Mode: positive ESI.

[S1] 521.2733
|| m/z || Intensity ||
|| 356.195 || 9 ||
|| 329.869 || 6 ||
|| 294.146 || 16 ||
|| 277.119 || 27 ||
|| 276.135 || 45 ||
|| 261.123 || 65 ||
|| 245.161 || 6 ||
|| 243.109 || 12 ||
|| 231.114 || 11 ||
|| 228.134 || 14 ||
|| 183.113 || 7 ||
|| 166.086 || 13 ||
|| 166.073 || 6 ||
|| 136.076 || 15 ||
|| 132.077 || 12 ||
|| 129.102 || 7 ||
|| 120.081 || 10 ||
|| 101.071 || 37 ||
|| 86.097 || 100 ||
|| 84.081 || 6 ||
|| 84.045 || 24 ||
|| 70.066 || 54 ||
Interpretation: Small ions: 136.076 C8H10NO+, 129.102 C6H13N2O+, 120.081 C8H10N+, 101.071 C4H9N2O+, 86.097 C5H12N+, 84.081 C5H10N+, 84.045 C4H6NO+, 70.066 C4H8N+. Possible markers: 86.097 (leucine or isoleucine immonium), 84.045 (glutamate or glutamine fragment), 70.066 (proline immonium). Formula: undetermined. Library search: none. Observed at 4.1 min.

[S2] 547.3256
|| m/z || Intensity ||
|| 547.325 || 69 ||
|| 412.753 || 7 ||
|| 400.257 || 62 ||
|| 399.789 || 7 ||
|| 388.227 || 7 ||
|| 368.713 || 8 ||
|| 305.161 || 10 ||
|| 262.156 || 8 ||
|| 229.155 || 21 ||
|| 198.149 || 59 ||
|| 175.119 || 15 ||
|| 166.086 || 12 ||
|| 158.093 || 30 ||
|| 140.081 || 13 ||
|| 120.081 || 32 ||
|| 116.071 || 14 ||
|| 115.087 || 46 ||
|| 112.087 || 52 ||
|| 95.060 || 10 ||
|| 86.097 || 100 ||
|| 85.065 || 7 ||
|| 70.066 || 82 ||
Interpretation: Small ions: 158.093 C6H12N3O2+, 120.081 C8H10N+, 116.071 C5H10NO2+, 115.087 C5H11N2O+, 112.087 C5H10N3+, 95.060 C5H7N2+, 86.097 C5H12N+, 85.065 C5H9O+, 70.066 C4H8N+. Possible markers: 120.081 (phenylalanine immonium), 86.097 (leucine or isoleucine immonium), 70.066 (proline immonium). Formula: undetermined. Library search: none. Observed at 8.1 min.

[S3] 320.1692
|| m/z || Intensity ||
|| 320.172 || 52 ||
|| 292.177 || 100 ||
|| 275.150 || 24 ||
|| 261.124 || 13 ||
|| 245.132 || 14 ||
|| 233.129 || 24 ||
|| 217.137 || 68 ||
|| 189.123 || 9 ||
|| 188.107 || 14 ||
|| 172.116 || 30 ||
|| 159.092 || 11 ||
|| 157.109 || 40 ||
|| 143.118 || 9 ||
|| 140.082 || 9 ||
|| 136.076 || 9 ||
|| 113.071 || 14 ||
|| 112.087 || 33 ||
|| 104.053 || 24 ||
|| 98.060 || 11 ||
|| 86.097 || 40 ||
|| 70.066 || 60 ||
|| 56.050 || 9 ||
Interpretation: Small ions: 157.109 C6H13N4O+, 143.118 C7H15N2O+, 136.076 C8H10NO+, 113.071 C5H9N2O+, 112.087 C5H10N3+, 98.060 C5H8NO+, 86.097 C5H12N+, 70.066 C4H8N+, 56.050 C3H6N+. Possible markers: 86.097 (leucine or isoleucine immonium), 70.066 (proline immonium). Formula: undetermined. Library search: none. Observed at 1.9 min.

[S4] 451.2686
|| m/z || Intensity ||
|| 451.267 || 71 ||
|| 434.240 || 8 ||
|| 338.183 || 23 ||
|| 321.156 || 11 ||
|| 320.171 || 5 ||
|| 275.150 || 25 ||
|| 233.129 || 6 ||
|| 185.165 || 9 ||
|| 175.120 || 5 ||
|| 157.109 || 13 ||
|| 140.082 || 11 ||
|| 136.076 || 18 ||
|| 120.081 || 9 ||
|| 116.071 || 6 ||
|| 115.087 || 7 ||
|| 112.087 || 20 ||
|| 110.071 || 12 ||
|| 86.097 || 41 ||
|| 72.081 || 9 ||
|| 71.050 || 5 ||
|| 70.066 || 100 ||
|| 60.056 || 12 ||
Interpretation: Small ions: 157.109 C6H13N4O+, 140.082 C6H10N3O+, 136.076 C8H10NO+, 120.081 C8H10N+, 116.071 C5H10NO2+, 115.087 C5H11N2O+, 112.087 C5H10N3+, 110.071 C5H8N3+, 86.097 C5H12N+, 72.081 C4H10N+, 70.066 C4H8N+. Possible markers: 136.076 (tyrosine immonium), 86.097 (leucine or isoleucine immonium), 70.066 (proline immonium). Formula candidates: C24H36N4NaO3+, score 0.12; C21H35N6O5+, score 0.10. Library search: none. Observed at 3.9 min.

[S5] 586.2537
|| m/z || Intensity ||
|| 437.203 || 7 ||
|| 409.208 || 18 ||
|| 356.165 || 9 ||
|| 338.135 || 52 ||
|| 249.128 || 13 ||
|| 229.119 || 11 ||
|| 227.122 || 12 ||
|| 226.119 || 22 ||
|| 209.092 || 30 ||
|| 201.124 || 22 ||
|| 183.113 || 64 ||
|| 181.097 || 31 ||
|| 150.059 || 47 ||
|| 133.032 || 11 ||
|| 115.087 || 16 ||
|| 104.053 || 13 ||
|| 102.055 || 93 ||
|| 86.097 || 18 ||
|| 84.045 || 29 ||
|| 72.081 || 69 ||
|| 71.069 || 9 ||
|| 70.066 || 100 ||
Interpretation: Ion formula probably C25H40N5O9S+. Confidence 0.56. Observed at 5.8 min.
Possible structures for C25H39N5O9S [M+H]+ (probability): CSCCC(NC(=O)C(NC(=O)C(CCC(=O)O)NC(=O)C1CCCN1C(=O)C1CCC(=O)N1)C(C)C)C(=O)O (in silico): 0.10 | something else: 0.90
Assigned peaks: 437.203 C20H29N4O7+ | 409.208 C19H29N4O6+ | 338.135 C15H20N3O6+ | 229.119 C10H17N2O4+ | 227.122 C11H19N2OS+ | 226.119 C10H16N3O3+ | 209.092 C10H13N2O3+ | 201.124 C9H17N2O3+ | 183.113 C9H15N2O2+ | 181.097 C9H13N2O2+ | 150.059 C5H12NO2S+ | 133.032 C5H9O2S+ | 115.087 C5H11N2O+ | 104.053 C4H10NS+ | 102.055 C4H8NO2+ | 86.097 C5H12N+ | 84.045 C4H6NO+ | 72.081 C4H10N+ | 70.066 C4H8N+

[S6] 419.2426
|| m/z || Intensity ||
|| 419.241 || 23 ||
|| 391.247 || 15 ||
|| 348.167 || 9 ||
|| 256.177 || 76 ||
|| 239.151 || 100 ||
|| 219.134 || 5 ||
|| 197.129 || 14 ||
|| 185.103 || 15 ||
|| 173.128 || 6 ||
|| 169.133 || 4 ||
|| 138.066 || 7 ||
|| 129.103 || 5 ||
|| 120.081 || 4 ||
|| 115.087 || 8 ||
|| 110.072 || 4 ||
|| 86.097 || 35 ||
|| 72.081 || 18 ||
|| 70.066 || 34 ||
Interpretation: Precursor loses CO to 391.247. Small ions: 138.066 C6H8N3O+, 129.103 C6H13N2O+, 115.087 C5H11N2O+, 86.097 C5H12N+, 72.081 C4H10N+, 70.066 C4H8N+. Possible markers: 86.097 (leucine or isoleucine immonium), 70.066 (proline immonium). Formula: undetermined. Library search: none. Observed at 3.8 min.

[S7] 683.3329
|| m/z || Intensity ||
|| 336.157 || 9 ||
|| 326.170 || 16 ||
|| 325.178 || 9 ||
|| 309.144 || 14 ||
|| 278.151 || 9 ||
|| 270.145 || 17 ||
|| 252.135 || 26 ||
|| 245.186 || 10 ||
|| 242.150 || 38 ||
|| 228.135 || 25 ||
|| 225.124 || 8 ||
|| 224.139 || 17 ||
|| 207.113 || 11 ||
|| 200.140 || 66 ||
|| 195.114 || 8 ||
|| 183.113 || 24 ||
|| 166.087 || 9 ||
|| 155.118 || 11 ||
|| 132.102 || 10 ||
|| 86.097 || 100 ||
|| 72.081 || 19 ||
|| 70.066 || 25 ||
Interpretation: Small ions: 166.087 C9H12NO2+, 155.118 C8H15N2O+, 132.102 C6H14NO2+, 86.097 C5H12N+, 72.081 C4H10N+, 70.066 C4H8N+. Possible markers: 86.097 (leucine or isoleucine immonium), 70.066 (proline immonium). Formula: undetermined. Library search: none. Observed at 5.6 min.

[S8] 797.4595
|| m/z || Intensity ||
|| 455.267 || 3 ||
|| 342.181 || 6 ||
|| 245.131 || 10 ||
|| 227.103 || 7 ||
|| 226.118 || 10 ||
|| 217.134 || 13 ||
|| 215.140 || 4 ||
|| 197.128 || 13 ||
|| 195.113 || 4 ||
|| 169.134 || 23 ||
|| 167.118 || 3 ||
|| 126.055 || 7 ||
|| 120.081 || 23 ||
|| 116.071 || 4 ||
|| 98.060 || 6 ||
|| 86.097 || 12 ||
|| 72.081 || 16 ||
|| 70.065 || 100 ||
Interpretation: Ion C40H61N8O9+, likely [M+H]+ of C40H60N8O9; structure open. Confidence 0.81. Observed at 6.3 min.
Possible structures for C40H60N8O9 [M+H]+ (probability): CC(C)CC(NC(=O)C(Cc1ccccc1)NC(=O)C1CCCN1C(=O)C1CCCN1C(=O)C(N)C(C)C)C(=O)NC(CCC(N)=O)C(=O)N1CCCC1C(=O)O: 0.48 | something else: 0.52
Assigned peaks: 342.181 C19H24N3O3+ | 227.103 C10H15N2O4+ | 226.118 C10H16N3O3+ | 217.134 C13H17N2O+ | 197.128 C10H17N2O2+ | 195.113 C10H15N2O2+ | 169.134 C9H17N2O+ | 126.055 C6H8NO2+ | 120.081 C8H10N+ | 98.060 C5H8NO+ | 86.097 C5H12N+ | 72.081 C4H10N+ | 70.065 C4H8N+

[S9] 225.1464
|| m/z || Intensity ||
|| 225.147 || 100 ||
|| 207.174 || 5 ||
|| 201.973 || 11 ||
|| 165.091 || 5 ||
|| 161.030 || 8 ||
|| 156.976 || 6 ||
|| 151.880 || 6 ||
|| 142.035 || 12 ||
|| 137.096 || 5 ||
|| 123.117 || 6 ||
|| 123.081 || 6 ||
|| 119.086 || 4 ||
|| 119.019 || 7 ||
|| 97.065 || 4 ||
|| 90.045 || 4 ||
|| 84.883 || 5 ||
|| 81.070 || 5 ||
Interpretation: Ion formula C11H22NaO3+; adduct and structure open. This ion alone may not settle the call. Observed at 10.3 min.

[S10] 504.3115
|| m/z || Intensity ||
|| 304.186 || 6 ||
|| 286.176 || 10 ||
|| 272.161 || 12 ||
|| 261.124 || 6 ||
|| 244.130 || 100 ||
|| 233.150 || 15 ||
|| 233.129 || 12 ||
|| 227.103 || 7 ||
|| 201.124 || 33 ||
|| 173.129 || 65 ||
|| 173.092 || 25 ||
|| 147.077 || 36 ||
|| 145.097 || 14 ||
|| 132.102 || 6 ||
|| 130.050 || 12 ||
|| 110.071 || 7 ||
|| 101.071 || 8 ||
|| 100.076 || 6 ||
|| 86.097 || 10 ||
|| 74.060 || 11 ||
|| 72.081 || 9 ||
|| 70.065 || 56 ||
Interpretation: Small ions: 173.129 C8H17N2O2+, 173.092 C7H13N2O3+, 147.077 C5H11N2O3+, 145.097 C6H13N2O2+, 132.102 C6H14NO2+, 130.050 C5H8NO3+, 110.071 C5H8N3+, 101.071 C4H9N2O+, 100.076 C5H10NO+, 86.097 C5H12N+, 74.060 C3H8NO+, 72.081 C4H10N+, 70.065 C4H8N+. Possible markers: 70.065 (proline immonium). Formula: undetermined. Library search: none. Observed at 4.2 min.

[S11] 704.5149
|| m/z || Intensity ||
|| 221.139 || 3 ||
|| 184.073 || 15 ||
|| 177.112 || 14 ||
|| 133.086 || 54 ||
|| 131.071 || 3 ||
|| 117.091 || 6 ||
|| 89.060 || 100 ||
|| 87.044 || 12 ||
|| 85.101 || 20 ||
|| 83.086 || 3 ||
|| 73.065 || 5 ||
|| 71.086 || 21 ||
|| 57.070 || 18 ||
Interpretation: [M+NH4]+ of C34H70O13; a weak lead is CCCCCCCCCCOCCOCCOCCOCCOCCOCCOCCOCCOCCOCCOCCOCCO or something close to it. Class: Organooxygen compounds. Confidence 0.58. Observed at 11.6 min.
Possible structures for C34H70O13 [M+NH4]+ (probability): CCCCCCCCCCOCCOCCOCCOCCOCCOCCOCCOCCOCCOCCOCCOCCO: 0.58 | something else: 0.42
Assigned peaks: 184.073 C9H12O4+• | 177.112 C8H17O4+ | 133.086 C6H13O3+ | 117.091 C6H13O2+ | 89.060 C4H9O2+ | 87.044 C4H7O2+ | 85.101 C6H13+ | 73.065 C4H9O+ | 71.086 C5H11+ | 57.070 C4H9+

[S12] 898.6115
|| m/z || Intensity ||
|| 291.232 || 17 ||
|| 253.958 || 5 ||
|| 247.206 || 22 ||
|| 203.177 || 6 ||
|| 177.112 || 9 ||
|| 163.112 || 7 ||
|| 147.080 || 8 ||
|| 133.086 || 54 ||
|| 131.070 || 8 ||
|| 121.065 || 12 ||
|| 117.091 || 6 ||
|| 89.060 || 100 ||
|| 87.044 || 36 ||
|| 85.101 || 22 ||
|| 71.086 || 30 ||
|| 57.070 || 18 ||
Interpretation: [M+NH4]+ of C45H84O16; a weak lead is CCCCCCCCCc1ccc(OCCOCCOCCOCCOCCOCCOCCOCCOCCOCCOCCOCCOCCOCCOCCO)cc1 or something close to it. Confidence 0.52. Observed at 11.9 min.
Possible structures for C45H84O16 [M+NH4]+ (probability): CCCCCCCCCc1ccc(OCCOCCOCCOCCOCCOCCOCCOCCOCCOCCOCCOCCOCCOCCOCCO)cc1: 0.39 | CCC(C)CCC(CC)c1ccc(OCCOCCOCCOCCOCCOCCOCCOCCOCCOCCOCCOCCOCCOCCOCCO)cc1: 0.04 | something else: 0.57
Assigned peaks: 291.232 C19H31O2+ | 247.206 C17H27O+ | 177.112 C8H17O4+ | 163.112 C11H15O+ | 147.080 C10H11O+ | 133.086 C6H13O3+ | 131.070 C6H11O3+ | 121.065 C8H9O+ | 117.091 C6H13O2+ | 89.060 C4H9O2+ | 87.044 C4H7O2+ | 85.101 C6H13+ | 71.086 C5H11+ | 57.070 C4H9+

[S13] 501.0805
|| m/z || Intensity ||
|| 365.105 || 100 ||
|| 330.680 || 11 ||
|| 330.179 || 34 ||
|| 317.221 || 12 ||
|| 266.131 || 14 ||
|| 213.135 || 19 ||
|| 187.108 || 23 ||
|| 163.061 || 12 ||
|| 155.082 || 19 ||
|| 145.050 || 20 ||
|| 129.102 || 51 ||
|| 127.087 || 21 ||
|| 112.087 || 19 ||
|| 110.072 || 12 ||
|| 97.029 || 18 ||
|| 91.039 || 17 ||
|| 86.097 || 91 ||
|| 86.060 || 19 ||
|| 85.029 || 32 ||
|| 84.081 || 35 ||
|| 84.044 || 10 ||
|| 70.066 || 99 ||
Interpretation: Small ions: 163.061 C6H11O5+, 155.082 C7H11N2O2+, 129.102 C6H13N2O+, 127.087 C6H11N2O+, 112.087 C5H10N3+, 97.029 C5H5O2+, 91.039 C3H7O3+, 86.097 C5H12N+, 86.060 C4H8NO+, 85.029 C4H5O2+, 84.081 C5H10N+, 84.044 C4H6NO+, 70.066 C4H8N+. Possible markers: 86.097 (leucine or isoleucine immonium), 84.081 (lysine or pipecolate immonium), 70.066 (proline immonium). Formula: undetermined. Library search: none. Observed at 1.1 min.

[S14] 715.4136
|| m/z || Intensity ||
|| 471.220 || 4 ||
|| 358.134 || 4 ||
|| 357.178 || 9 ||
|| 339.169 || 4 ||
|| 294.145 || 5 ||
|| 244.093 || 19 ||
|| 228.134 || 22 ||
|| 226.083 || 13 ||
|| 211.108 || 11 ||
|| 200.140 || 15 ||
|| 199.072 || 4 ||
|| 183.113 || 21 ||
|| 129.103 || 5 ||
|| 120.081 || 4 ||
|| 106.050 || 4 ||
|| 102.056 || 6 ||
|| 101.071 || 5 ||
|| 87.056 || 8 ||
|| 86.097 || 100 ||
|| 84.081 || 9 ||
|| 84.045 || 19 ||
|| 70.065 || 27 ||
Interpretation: Small ions: 102.056 C4H8NO2+, 101.071 C4H9N2O+, 87.056 C3H7N2O+, 86.097 C5H12N+, 84.081 C5H10N+, 84.045 C4H6NO+, 70.065 C4H8N+. Possible markers: 86.097 (leucine or isoleucine immonium), 84.045 (glutamate or glutamine fragment), 70.065 (proline immonium). Formula: undetermined. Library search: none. Observed at 5.5 min.

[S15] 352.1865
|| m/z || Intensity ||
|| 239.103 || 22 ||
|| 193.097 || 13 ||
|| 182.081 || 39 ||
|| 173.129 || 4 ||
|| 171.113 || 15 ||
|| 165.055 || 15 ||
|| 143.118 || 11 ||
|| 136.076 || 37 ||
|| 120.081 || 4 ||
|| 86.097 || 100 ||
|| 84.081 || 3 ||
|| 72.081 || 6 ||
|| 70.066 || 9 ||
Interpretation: [M+H]+ of C17H25N3O5; a weak lead is Gly-Ile-Tyr, CCC(C)C(NC(=O)CN)C(=O)NC(Cc1ccc(O)cc1)C(=O)O or something close to it. Confidence 0.51. Observed at 1.2 min.
Possible structures for C17H25N3O5 [M+H]+ (probability): Gly-Leu-Tyr, CC(C)CC(NC(=O)CN)C(=O)NC(Cc1ccc(O)cc1)C(=O)O: 0.07 | Gly-Ile-Tyr, CCC(C)C(NC(=O)CN)C(=O)NC(Cc1ccc(O)cc1)C(=O)O: 0.06 | Ile-Gly-Tyr, CCC(C)C(N)C(=O)NCC(=O)NC(Cc1ccc(O)cc1)C(=O)O: 0.06 | Leu-Gly-Tyr, CC(C)CC(N)C(=O)NCC(=O)NC(Cc1ccc(O)cc1)C(=O)O: 0.05 | something else: 0.76
Assigned peaks: 239.103 C11H15N2O4+ | 193.097 C10H13N2O2+ | 182.081 C9H12NO3+ | 171.113 C8H15N2O2+ | 165.055 C9H9O3+ | 143.118 C7H15N2O+ | 136.076 C8H10NO+ | 86.097 C5H12N+ | 72.081 C4H10N+ | 70.066 C4H8N+

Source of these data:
Source given for the study: 818|Bacteroides thetaiotaomicron
Mass spectrometer: Q Exactive
Study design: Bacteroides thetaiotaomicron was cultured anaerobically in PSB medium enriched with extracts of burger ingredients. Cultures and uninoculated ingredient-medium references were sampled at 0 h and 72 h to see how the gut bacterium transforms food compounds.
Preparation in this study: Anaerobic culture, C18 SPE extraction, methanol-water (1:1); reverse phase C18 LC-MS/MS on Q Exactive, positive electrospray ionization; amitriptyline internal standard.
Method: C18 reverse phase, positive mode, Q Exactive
Extract: C18 SPE, methanol-water (1:1)
Time: 0 h
Treatment: Cheese extract
Medium: PSB
Dataset: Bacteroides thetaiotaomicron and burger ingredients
